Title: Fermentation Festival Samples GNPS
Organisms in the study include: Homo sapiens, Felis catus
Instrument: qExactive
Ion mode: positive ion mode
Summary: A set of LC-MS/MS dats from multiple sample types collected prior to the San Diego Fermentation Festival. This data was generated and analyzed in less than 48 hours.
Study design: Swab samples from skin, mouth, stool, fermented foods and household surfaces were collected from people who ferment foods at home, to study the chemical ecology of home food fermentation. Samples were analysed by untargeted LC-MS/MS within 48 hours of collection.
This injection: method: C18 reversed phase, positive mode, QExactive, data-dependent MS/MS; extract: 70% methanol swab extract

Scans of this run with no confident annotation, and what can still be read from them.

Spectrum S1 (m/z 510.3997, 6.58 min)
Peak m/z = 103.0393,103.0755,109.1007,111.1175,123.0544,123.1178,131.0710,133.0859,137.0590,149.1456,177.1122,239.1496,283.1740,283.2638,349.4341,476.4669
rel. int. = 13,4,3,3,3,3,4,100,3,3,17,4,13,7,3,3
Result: Fragments with one fitting formula: 103.0393 C4H7O3+.

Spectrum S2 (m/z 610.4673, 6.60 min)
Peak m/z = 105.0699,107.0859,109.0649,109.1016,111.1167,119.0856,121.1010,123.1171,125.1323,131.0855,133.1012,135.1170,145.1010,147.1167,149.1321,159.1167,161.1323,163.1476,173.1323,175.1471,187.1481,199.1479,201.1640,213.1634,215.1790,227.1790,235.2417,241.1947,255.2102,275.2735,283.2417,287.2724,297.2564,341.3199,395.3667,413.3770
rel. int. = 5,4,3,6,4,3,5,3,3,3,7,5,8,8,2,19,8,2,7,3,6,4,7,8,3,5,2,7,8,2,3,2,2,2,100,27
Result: Fragments with one fitting formula: 173.1323 C13H17+, 161.1323 C12H17+, 159.1167 C12H15+, 147.1167 C11H15+, 145.1010 C11H13+, 135.1170 C10H15+, 133.1012 C10H13+, 109.1016 C8H13+, 105.0699 C8H9+.

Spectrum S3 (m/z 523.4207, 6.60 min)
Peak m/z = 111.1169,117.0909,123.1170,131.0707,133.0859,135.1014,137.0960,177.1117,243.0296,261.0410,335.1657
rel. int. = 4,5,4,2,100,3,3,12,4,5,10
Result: Fragments with one fitting formula: 133.0859 C6H13O3+.

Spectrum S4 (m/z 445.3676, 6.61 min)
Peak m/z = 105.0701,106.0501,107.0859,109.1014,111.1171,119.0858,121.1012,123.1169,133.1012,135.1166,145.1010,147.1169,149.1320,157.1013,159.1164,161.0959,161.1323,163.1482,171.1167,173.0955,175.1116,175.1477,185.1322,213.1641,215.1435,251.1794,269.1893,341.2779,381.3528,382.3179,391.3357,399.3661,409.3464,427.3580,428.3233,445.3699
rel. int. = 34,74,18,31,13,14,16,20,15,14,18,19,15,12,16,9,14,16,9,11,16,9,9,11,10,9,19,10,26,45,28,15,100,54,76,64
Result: Fragments with one fitting formula: 171.1167 C13H15+, 163.1482 C12H19+, 161.1323 C12H17+, 159.1164 C12H15+, 157.1013 C12H13+, 149.1320 C11H17+, 147.1169 C11H15+, 145.1010 C11H13+, 135.1166 C10H15+, 133.1012 C10H13+, 123.1169 C9H15+, 119.0858 C9H11+, 111.1171 C8H15+, 109.1014 C8H13+, 107.0859 C8H11+, 106.0501 C3H8NO3+, 105.0701 C8H9+.

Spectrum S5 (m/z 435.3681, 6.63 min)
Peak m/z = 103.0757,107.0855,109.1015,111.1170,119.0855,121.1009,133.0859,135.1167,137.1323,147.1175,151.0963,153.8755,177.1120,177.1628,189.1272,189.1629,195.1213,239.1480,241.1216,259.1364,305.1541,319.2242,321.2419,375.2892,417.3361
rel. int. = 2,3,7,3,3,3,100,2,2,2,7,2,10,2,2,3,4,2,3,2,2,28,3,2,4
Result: Fragments with one fitting formula: 109.1015 C8H13+.

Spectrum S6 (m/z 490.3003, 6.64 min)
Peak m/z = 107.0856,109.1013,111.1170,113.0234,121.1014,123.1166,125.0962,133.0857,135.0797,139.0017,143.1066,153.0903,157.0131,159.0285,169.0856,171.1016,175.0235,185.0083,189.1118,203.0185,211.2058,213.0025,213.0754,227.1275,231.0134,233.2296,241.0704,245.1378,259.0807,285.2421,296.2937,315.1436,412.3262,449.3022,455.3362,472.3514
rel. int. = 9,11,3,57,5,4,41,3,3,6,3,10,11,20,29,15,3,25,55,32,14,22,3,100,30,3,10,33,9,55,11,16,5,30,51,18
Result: Fragments with one fitting formula: 125.0962 C8H13O+, 113.0234 C5H5O3+, 109.1013 C8H13+, 107.0856 C8H11+.

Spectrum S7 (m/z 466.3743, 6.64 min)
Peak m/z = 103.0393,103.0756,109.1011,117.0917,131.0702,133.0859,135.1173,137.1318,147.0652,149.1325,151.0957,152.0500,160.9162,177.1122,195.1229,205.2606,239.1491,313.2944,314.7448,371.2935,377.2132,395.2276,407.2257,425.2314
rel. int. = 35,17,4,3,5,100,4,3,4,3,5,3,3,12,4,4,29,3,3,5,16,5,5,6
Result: Fragments with one fitting formula: 133.0859 C6H13O3+, 103.0756 C5H11O2+, 103.0393 C4H7O3+.

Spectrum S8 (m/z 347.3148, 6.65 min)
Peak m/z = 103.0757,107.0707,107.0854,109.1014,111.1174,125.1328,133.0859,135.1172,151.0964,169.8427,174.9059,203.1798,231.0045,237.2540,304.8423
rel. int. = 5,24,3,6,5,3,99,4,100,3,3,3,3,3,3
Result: Fragments with one fitting formula: 111.1174 C8H15+, 109.1014 C8H13+, 107.0707 C4H11O3+.

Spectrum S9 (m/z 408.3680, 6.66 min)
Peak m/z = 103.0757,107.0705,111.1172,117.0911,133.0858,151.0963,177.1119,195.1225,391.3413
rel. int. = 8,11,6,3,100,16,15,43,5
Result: Fragments with one fitting formula: 111.1172 C8H15+, 107.0705 C4H11O3+, 103.0757 C5H11O2+.

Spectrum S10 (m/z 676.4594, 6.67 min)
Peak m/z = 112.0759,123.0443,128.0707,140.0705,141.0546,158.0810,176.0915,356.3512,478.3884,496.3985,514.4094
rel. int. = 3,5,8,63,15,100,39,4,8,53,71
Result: Fragments with one fitting formula: 141.0546 C7H9O3+, 128.0707 C6H10NO2+.

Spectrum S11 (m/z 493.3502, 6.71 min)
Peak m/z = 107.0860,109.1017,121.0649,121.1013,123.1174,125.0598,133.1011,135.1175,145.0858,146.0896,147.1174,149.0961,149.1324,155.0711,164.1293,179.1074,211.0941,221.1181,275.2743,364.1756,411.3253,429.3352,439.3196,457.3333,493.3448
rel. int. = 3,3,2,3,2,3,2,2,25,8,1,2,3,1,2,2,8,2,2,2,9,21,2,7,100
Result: Fragments with one fitting formula: 155.0711 C8H11O3+, 149.1324 C11H17+, 149.0961 C10H13O+, 147.1174 C11H15+, 135.1175 C10H15+, 133.1011 C10H13+, 125.0598 C7H9O2+, 123.1174 C9H15+, 121.0649 C8H9O+, 109.1017 C8H13+, 107.0860 C8H11+.

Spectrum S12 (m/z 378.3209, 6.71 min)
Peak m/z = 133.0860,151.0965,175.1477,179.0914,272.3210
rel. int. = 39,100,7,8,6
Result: Fragments with one fitting formula: 133.0860 C6H13O3+.

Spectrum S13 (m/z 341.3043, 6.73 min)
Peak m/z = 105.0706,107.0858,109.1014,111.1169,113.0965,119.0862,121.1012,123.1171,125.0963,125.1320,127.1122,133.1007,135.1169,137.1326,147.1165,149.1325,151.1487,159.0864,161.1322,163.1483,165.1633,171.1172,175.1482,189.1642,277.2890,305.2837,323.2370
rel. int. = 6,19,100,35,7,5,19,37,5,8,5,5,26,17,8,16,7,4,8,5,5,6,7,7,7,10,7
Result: Fragments with one fitting formula: 151.1487 C11H19+, 137.1326 C10H17+, 135.1169 C10H15+, 133.1007 C10H13+, 127.1122 C8H15O+, 125.1320 C9H17+, 123.1171 C9H15+, 119.0862 C9H11+, 113.0965 C7H13O+, 111.1169 C8H15+, 109.1014 C8H13+, 107.0858 C8H11+, 105.0706 C8H9+.

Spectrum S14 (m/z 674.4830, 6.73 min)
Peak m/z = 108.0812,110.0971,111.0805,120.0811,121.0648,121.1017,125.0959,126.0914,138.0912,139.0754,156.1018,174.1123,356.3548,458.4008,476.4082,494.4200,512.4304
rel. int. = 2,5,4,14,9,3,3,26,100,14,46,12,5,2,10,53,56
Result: Fragments with one fitting formula: 120.0811 C8H10N+.

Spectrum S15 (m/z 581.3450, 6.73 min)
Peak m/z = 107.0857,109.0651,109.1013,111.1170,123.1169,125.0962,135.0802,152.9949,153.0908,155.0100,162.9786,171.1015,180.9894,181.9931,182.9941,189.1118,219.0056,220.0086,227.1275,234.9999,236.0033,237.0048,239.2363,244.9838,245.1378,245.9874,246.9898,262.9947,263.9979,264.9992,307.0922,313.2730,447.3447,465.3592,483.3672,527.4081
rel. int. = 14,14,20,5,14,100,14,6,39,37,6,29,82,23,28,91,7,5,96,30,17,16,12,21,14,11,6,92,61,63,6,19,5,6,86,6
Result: Fragments with one fitting formula: 125.0962 C8H13O+, 123.1169 C9H15+, 111.1170 C8H15+, 109.1013 C8H13+, 109.0651 C7H9O+, 107.0857 C8H11+.
